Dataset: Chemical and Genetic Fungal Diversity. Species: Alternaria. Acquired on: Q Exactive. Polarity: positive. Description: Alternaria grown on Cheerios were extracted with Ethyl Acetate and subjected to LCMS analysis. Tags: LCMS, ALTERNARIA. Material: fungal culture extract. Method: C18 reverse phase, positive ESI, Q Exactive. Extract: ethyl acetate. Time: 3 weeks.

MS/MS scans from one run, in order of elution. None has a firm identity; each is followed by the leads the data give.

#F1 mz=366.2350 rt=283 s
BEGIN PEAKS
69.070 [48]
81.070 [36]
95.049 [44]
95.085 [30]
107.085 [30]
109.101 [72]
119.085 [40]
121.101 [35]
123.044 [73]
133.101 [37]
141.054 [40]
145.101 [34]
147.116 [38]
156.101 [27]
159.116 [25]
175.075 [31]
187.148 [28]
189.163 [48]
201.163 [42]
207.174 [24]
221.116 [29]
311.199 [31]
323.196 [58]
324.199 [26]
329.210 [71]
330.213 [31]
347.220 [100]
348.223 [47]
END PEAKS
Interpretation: Likely formula C21H32O5 ([M+H]+, ion C21H33O5+). What was isolated is the M+1 isotope of that ion. Confidence 0.74.

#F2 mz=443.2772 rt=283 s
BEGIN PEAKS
58.065 [49]
81.070 [16] C6H9+
85.065 [35] C5H9O+
95.049 [16] C6H7O+
95.085 [21] C7H11+
97.065 [16] C6H9O+
107.085 [18] C8H11+
109.065 [15] C7H9O+
109.101 [25] C8H13+
113.059 [20] C6H9O2+
119.085 [17] C9H11+
121.065 [17] C8H9O+
123.080 [19] C8H11O+
134.096 [68]
137.096 [14] C9H13O+
145.101 [15] C11H13+
206.154 [20]
227.142 [17] C16H19O+
251.175 [72]
265.158 [19] C19H21O+
283.169 [25] C19H23O2+
311.200 [20] C21H27O2+
361.200 [15] C21H29O5+
389.246 [15] C27H33O2+
407.256 [69] C27H35O3+
425.267 [100] C27H37O4+
426.272 [19]
443.279 [61] precursor
END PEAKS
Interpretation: Likely formula C27H38O5 ([M+H]+, ion C27H39O5+). This scan alone may not settle the call. Confidence 0.75.

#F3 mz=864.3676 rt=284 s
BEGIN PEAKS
336.003 [12]
345.015 [5]
374.055 [4]
392.065 [88]
393.067 [12]
439.230 [4]
448.127 [100] C27H18N3O4+
449.130 [18]
667.263 [9] C38H39N2O9+
END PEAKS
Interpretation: Best ion formula, uncertain: C48H54N3O12+. Another ion of the same compound would help confirm this. Confidence 0.54.

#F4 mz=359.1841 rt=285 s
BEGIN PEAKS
58.065 [36]
81.070 [21] C6H9+
85.028 [26] C4H5O2+
87.044 [21] C4H7O2+
95.049 [22] C6H7O+
95.085 [24] C7H11+
107.085 [22] C8H11+
109.101 [39] C8H13+
119.085 [36] C9H11+
123.044 [33] C7H7O2+
133.101 [22] C10H13+
134.096 [100]
145.101 [48] C11H13+
147.116 [29] C11H15+
157.101 [27] C12H13+
159.116 [27] C12H15+
175.148 [21] C13H19+
185.132 [23] C14H17+
187.148 [58] C14H19+
199.147 [26] C15H19+
203.143 [29] C14H19O+
279.173 [22] C20H23O+
297.184 [39] C20H25O2+
301.070 [20]
307.168 [22]
315.194 [47] C20H27O3+
325.179 [59]
343.189 [94]
END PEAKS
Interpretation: The ion is C21H27O5+. Confidence 0.99.

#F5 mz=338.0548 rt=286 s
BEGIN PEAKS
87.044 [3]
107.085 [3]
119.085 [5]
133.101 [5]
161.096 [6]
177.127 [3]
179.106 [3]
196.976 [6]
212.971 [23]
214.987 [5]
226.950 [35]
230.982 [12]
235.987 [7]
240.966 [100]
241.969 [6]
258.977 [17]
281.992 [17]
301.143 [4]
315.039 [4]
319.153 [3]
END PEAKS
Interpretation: Likely inorganic or metal-containing ion. Confidence 0.80.

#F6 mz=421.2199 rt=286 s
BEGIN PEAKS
58.065 [15]
69.070 [13] C5H9+
81.070 [18] C6H9+
85.028 [29] C4H5O2+
95.085 [14] C7H11+
107.085 [18] C8H11+
109.101 [19] C8H13+
119.085 [17] C9H11+
133.101 [14] C10H13+
134.096 [31]
135.100 [34]
143.082 [15]
145.101 [25] C11H13+
157.101 [24] C12H13+
159.116 [17] C12H15+
161.096 [12] C11H13O+
173.096 [36] C12H13O+
187.148 [14] C14H19+
229.158 [17] C16H21O+
269.117 [15]
307.171 [14]
325.178 [19] C21H25O3+
343.189 [17] C21H27O4+
385.200 [12]
389.155 [100]
402.195 [24]
403.209 [42] C21H32NaO6+
421.217 [93] precursor
END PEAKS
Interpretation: Likely formula C21H34O7 ([M+Na]+, ion C21H34NaO7+). Confidence 0.71.

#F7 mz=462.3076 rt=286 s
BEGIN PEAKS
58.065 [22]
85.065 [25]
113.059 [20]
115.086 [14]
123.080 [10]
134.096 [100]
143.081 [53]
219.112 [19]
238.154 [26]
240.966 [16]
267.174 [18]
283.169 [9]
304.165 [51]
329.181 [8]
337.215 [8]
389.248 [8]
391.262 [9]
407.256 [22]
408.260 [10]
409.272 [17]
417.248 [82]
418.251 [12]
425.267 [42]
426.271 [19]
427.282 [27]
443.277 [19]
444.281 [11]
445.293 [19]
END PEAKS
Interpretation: Fragments with one fitting formula: 143.081 C6H11N2O2+, 134.096 C9H12N+, 123.080 C8H11O+, 115.086 C5H11N2O+, 113.059 C6H9O2+, 85.065 C5H9O+, 58.065 C3H8N+.

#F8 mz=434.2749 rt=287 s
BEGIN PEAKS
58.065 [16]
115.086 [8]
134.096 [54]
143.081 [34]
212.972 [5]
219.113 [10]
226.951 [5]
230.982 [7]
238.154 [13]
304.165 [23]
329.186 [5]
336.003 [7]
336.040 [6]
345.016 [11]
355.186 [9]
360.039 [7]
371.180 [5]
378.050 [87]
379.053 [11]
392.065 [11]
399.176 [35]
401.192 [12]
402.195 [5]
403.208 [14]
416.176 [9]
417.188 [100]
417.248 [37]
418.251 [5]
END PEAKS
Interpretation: Likely formula C22H32N4O4 ([M+NH4]+, ion C22H36N5O4+). Much of the strong signal is not assigned to this ion.

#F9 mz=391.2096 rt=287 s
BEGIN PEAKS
57.070 [11] C4H9+
71.085 [14] C5H11+
95.085 [12] C7H11+
101.060 [30] C5H9O2+
109.101 [12] C8H13+
119.085 [12] C9H11+
129.054 [18] C6H9O3+
145.101 [21] C11H13+
149.023 [100] C8H5O3+
159.117 [13] C12H15+
173.132 [17] C13H17+
177.088 [27]
201.127 [12] C14H17O+
201.163 [18] C15H21+
207.099 [24]
278.982 [13]
293.993 [13]
295.168 [15] C20H23O2+
313.179 [11] C20H25O3+
323.163 [14] C21H23O3+
336.003 [47]
341.174 [12] C21H25O4+
345.016 [29]
350.055 [21]
359.146 [49]
373.160 [23]
373.200 [12] C22H29O5+
391.211 [12] precursor
END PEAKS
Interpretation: Best ion formula, uncertain: C22H31O6+. Confidence 0.60.

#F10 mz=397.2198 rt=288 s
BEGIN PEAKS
69.070 [26] C5H9+
81.070 [38] C6H9+
85.028 [34] C4H5O2+
93.070 [34] C7H9+
95.085 [47] C7H11+
105.070 [28] C8H9+
107.085 [43] C8H11+
109.101 [62] C8H13+
119.085 [76] C9H11+
121.101 [33] C9H13+
133.101 [42] C10H13+
145.101 [49] C11H13+
147.117 [53] C11H15+
157.101 [35] C12H13+
159.117 [54] C12H15+
173.132 [24] C13H17+
175.148 [25] C13H19+
187.148 [50] C14H19+
199.148 [22] C15H19+
201.163 [28] C15H21+
203.143 [30] C14H19O+
221.153 [100] C14H21O2+
229.158 [59] C16H21O+
247.169 [47] C16H23O2+
297.184 [26] C20H25O2+
325.179 [32] C21H25O3+
343.189 [71] C21H27O4+
361.199 [55] C21H29O5+
END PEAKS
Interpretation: Best ion formula, uncertain: C21H33O7+. Confidence 0.87.

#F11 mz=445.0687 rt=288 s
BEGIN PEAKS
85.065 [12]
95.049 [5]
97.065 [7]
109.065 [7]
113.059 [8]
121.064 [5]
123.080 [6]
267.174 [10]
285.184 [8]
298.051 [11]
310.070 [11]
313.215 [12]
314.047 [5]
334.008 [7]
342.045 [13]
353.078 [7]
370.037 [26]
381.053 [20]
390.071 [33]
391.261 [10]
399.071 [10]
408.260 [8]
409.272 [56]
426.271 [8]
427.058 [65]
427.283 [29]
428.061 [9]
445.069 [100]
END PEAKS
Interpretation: Best ion formula, uncertain: C20H17N2O8S+.

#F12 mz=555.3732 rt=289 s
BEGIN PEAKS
70.065 [11] C4H8N+
100.112 [100] C6H14N+
135.080 [5] C9H11O+
184.133 [26] C10H18NO2+
198.112 [5] C10H16NO3+
209.117 [3]
212.128 [51] C11H18NO3+
213.131 [4]
325.211 [4] C17H29N2O4+
452.311 [42] C24H42N3O5+
453.314 [6]
END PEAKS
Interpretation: Likely formula C28H50N4O7 ([M+H]+, ion C28H51N4O7+). Confidence 0.86.

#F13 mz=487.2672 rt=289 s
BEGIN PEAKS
71.049 [22] C4H7O+
71.085 [22] C5H11+
81.070 [24] C6H9+
83.085 [21] C6H11+
95.085 [26] C7H11+
97.065 [25] C6H9O+
99.080 [26] C6H11O+
109.065 [21] C7H9O+
109.101 [20] C8H13+
111.080 [29] C7H11O+
121.101 [26] C9H13+
137.059 [39] C8H9O2+
145.101 [19] C11H13+
203.106 [25] C13H15O2+
253.122 [21] C17H17O2+
293.153 [26] C20H21O2+
295.169 [22] C20H23O2+
334.008 [22]
335.163 [33]
339.158 [28] C21H23O4+
353.173 [27] C22H25O4+
381.168 [85]
390.071 [100]
399.179 [76] C23H27O6+
446.133 [72]
451.245 [26]
469.256 [48] C28H37O6+
487.270 [46] precursor
END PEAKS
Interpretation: Best ion formula, uncertain: C28H39O7+. Confidence 0.77.

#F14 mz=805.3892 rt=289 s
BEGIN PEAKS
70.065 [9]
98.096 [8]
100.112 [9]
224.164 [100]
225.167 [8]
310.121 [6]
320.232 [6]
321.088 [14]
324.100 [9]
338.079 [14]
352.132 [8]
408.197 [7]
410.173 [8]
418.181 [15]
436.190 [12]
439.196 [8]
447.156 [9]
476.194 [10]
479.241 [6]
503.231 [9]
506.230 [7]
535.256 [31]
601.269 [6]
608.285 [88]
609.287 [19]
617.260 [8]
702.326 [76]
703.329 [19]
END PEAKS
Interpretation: Fragments with one fitting formula: 100.112 C6H14N+, 98.096 C6H12N+, 70.065 C4H8N+.

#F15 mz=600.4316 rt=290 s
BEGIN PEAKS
70.065 [7] C4H8N+
100.112 [100] C6H14N+
101.115 [3]
184.133 [23] C10H18NO2+
212.127 [55] C11H18NO3+
213.131 [3]
325.211 [4] C17H29N2O4+
378.049 [3]
434.112 [3]
452.310 [67] C24H42N3O5+
453.313 [9]
END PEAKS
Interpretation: Likely formula C30H54N4O7 ([M+NH4]+, ion C30H58N5O7+). Class: Carboxylic acids and derivatives. Confidence 0.89.

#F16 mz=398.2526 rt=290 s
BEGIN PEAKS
69.070 [11] C5H9+
81.070 [17] C6H9+
83.049 [100] C5H7O+
84.052 [12]
93.070 [13] C7H9+
95.085 [18] C7H11+
99.080 [11] C6H11O+
107.085 [14] C8H11+
109.101 [15] C8H13+
114.127 [34] C7H16N+
119.085 [32] C9H11+
121.101 [12] C9H13+
133.101 [20] C10H13+
143.081 [19]
145.101 [14] C11H13+
147.117 [16] C11H15+
157.101 [12] C12H13+
159.116 [15] C12H15+
173.132 [10] C13H17+
187.148 [23] C14H19+
188.055 [15] C7H10NO5+
201.163 [11] C15H21+
221.153 [17] C14H21O2+
231.174 [14] C16H23O+
245.114 [23]
327.194 [13] C21H27O3+
345.204 [19] C21H29O4+
363.216 [15] C21H31O5+
END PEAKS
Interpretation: Best ion formula, uncertain: C21H36NO6+. Confidence 0.56.

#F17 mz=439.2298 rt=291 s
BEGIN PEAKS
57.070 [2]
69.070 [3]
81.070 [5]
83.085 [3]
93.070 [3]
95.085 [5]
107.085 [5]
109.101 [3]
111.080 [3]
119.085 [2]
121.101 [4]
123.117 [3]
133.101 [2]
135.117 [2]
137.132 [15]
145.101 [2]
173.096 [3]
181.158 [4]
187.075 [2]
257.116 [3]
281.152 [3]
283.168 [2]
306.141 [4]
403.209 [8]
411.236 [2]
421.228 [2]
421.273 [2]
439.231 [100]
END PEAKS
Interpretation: Losses from the precursor: CO to 411.236, 2 H2O to 403.209. Fragments with one fitting formula: 145.101 C11H13+, 137.132 C10H17+, 135.117 C10H15+, 133.101 C10H13+, 123.117 C9H15+, 121.101 C9H13+, 119.085 C9H11+, 111.080 C7H11O+, 109.101 C8H13+, 107.085 C8H11+, 95.085 C7H11+, 93.070 C7H9+, 83.085 C6H11+, 81.070 C6H9+, 69.070 C5H9+, 57.070 C4H9+.

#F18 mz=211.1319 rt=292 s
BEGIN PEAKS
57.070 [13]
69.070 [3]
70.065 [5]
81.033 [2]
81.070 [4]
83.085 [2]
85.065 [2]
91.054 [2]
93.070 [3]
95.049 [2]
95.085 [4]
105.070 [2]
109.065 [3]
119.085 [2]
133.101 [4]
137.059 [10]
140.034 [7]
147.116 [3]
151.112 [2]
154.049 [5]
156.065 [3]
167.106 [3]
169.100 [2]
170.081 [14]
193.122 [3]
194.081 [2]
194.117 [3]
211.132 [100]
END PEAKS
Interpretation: Losses from the precursor: H2O to 193.122, C2H4O2 to 151.112, CH2O2 + H2O to 147.116. Fragments with one fitting formula: 151.112 C10H15O+, 147.116 C11H15+, 137.059 C8H9O2+, 133.101 C10H13+, 119.085 C9H11+, 109.065 C7H9O+, 105.070 C8H9+, 95.085 C7H11+, 95.049 C6H7O+, 93.070 C7H9+, 91.054 C7H7+, 85.065 C5H9O+, 83.085 C6H11+, 81.070 C6H9+, 81.033 C5H5O+, 69.070 C5H9+, 57.070 C4H9+. Possible markers: 91.054 (benzyl or tropylium).

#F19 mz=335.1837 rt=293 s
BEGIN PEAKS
85.028 [22] C4H5O2+
95.049 [31] C6H7O+
119.085 [23] C9H11+
121.101 [19] C9H13+
123.044 [44] C7H7O2+
133.101 [20] C10H13+
134.096 [18]
145.101 [16] C11H13+
155.070 [21] C8H11O3+
161.096 [79] C11H13O+
163.111 [46] C11H15O+
175.111 [23] C12H15O+
177.127 [19] C12H17O+
179.106 [22] C11H15O2+
180.100 [19]
181.122 [28] C11H17O2+
225.127 [20] C16H17O+
239.142 [16] C17H19O+
253.122 [15] C17H17O2+
257.080 [22]
257.152 [24] C17H21O2+
267.137 [31] C18H19O2+
271.132 [17] C17H19O3+
285.148 [32] C18H21O3+
299.126 [19]
317.136 [100]
317.173 [27] C19H25O4+
335.183 [44] precursor
END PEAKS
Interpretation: Best ion formula, uncertain: C19H27O5+. Confidence 0.58.
Structure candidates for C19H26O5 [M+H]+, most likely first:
Methyl nortricycloalternarate, COC(=O)CCC(C)C1=CCC2(C)OC3=C(CC12)C(=O)CCC3O: 20%
Rubrosterone, CC12CC(O)C(O)CC1C(=O)C=C1C2CCC2(C)C(=O)CCC12O: 12%
none of these: 68%
